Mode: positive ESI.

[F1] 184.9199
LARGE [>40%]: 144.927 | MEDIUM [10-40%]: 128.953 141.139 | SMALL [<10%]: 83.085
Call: Likely inorganic or metal-containing ion. Eluted at 16.2 min. Collision energy 40.

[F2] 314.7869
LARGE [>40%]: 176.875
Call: Likely inorganic or metal-containing ion. Eluted at 16.2 min. Collision energy 40.

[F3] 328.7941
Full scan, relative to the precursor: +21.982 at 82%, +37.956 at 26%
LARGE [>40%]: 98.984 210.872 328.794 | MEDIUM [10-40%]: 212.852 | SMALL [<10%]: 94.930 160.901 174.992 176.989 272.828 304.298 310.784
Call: Likely inorganic or metal-containing ion. Eluted at 16.2 min. Collision energy 40.

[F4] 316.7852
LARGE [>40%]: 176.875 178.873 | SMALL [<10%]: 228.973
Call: Likely inorganic or metal-containing ion. Eluted at 16.2 min. Collision energy 40.

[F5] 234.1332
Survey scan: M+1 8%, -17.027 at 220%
LARGE [>40%]: 217.107 [C10H17O5+ loss of NH3] | MEDIUM [10-40%]: 111.044 [C6H7O2+ loss of C4H13NO3] 144.993 155.070 [C8H11O3+ loss of C2H9NO2] 173.081 [C8H13O4+ loss of C2H7NO] 177.879 178.874 | SMALL [<10%]: 60.065 64.885 83.049 [C5H7O+ loss of C5H13NO4] 89.060 [C4H9O2+ loss of C6H11NO3] 101.060 [C5H9O2+ loss of C5H11NO3] 129.055 [C6H9O3+ loss of C4H11NO2] 139.903 174.002 176.876 199.095 [C10H15O4+ loss of H2O + NH3] 230.145
Call: [M+NH4]+ of C10H16O5; probably Lactone G (AA-DEG), O=C1CCCCC(=O)OCCOCCO1 or a near isomer. Eluted at 16.2 min. Collision energy 40.
Ranked candidates for C10H16O5 [M+NH4]+: Lactone G (AA-DEG), O=C1CCCCC(=O)OCCOCCO1: 0.43; other: 0.57

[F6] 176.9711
LARGE [>40%]: 158.961 [CH5O5P2+ loss of H2O] 176.971 [CH7O6P2+ precursor] | MEDIUM [10-40%]: 98.984 | SMALL [<10%]: 149.023
Call: [M+H]+ of CH6O6P2; a weak lead is Medronic acid, O=P(O)(O)CP(=O)(O)O or something close to it. Class: Organic phosphonic acids and derivatives. The spectrum may be mixed. Eluted at 16.2 min. Collision energy 40.
Ranked candidates for CH6O6P2 [M+H]+: Medronic acid, O=P(O)(O)CP(=O)(O)O: 0.48; other: 0.52

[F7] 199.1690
LARGE [>40%]: 69.070 [C5H9+ loss of C7H14O2] 111.117 [C8H15+ loss of C4H8O2] | MEDIUM [10-40%]: 55.054 [C4H7+ loss of C8H16O2] 180.942 190.028 | SMALL [<10%]: 54.907 57.070 [C4H9+ loss of C8H14O2] 71.049 [C4H7O+ loss of C8H16O] 83.085 [C6H11+ loss of C6H12O2] 97.101 [C7H13+ loss of C5H10O2] 110.137 128.996 130.914 131.851 139.123 145.027 161.973 163.016 190.047
Call: Likely formula C12H22O2 ([M+H]+, ion C12H23O2+). The spectrum may be mixed. Eluted at 16.2 min. Collision energy 40.

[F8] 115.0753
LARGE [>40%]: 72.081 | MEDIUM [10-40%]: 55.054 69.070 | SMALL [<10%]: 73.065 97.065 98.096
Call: Ion formula C6H11O2+; adduct and structure open. This scan alone may not settle the call. Much of the strong signal is not assigned to this ion. The spectrum may be mixed. Eluted at 16.2 min. Collision energy 40.

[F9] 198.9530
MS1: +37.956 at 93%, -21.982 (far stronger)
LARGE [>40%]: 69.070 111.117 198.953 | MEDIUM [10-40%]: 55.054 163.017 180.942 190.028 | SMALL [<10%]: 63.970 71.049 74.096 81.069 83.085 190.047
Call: Ion formula CH6NaO6P2+; adduct and structure open. Much of the strong signal is not assigned to this ion. Eluted at 16.3 min. Collision energy 40.

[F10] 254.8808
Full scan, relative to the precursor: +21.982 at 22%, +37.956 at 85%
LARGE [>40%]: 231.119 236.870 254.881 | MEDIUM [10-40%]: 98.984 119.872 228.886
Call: Likely inorganic or metal-containing ion. Eluted at 16.3 min. Collision energy 40.

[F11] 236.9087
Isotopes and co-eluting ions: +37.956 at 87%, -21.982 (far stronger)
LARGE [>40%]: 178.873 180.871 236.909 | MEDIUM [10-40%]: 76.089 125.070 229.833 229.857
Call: Best ion formula, uncertain: CH5KNaO6P2+. This ion alone may not settle the call. Much of the strong signal is not assigned to this ion. Eluted at 16.3 min. Collision energy 40.

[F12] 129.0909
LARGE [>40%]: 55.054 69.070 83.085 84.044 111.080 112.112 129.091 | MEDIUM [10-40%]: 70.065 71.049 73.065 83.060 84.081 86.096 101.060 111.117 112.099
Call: Mass differences fit H2O to 111.080, CH2O2 to 83.085, C2H4O2 to 69.070. Fragments with one fitting formula: 111.080 C7H11O+, 101.060 C5H9O2+, 84.081 C5H10N+, 84.044 C4H6NO+, 83.085 C6H11+, 83.060 C4H7N2+, 73.065 C4H9O+, 71.049 C4H7O+, 70.065 C4H8N+, 69.070 C5H9+, 55.054 C4H7+. Often a marker: 84.081 (lysine or pipecolate immonium), 84.044 (glutamate or glutamine fragment), 70.065 (proline immonium); isomers are possible. The spectrum may be mixed. Eluted at 16.3 min. Collision energy 40.

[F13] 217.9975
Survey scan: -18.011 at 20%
LARGE [>40%]: 158.960 [CH5O5P2+ loss of C2H5NO] 176.971 [CH7O6P2+ loss of C2H3N] | MEDIUM [10-40%]: 98.984
Call: Best ion formula, uncertain: C3H10NO6P2+. Class: Organic phosphonic acids and derivatives. Eluted at 16.3 min. Collision energy 40.

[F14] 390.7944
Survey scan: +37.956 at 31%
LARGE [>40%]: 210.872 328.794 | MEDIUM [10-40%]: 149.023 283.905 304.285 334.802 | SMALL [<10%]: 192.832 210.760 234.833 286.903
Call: Likely inorganic or metal-containing ion. Eluted at 16.3 min. Collision energy 40.

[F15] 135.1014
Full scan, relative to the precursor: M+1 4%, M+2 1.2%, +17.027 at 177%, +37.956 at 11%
LARGE [>40%]: 59.049 [C3H7O+ loss of C3H8O2] 73.065 [C4H9O+ loss of C2H6O2] | MEDIUM [10-40%]: 93.070 107.049 107.086
Call: Likely formula C6H14O3 ([M+H]+, ion C6H15O3+). Eluted at 16.3 min. Collision energy 40.
Ranked candidates for C6H14O3 [M+H]+: Diglyme, COCCOCCOC: 0.37; 1,2,6-Hexanetriol, OCCCCC(O)CO: 0.28; 1-(1-methoxypropoxy)ethanol, CCC(OC)OC(C)O: 0.06; other: 0.29

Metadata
Instrument: Thermo Q Exactive HF-X Orbitrap
Sample metadata: method: data-dependent MS/MS, positive mode; run type: pooled QC; chromatography: HILIC; SeQuant ZIC- pHILIC (150 x 2.1mm,5um); material: Brain
Dataset: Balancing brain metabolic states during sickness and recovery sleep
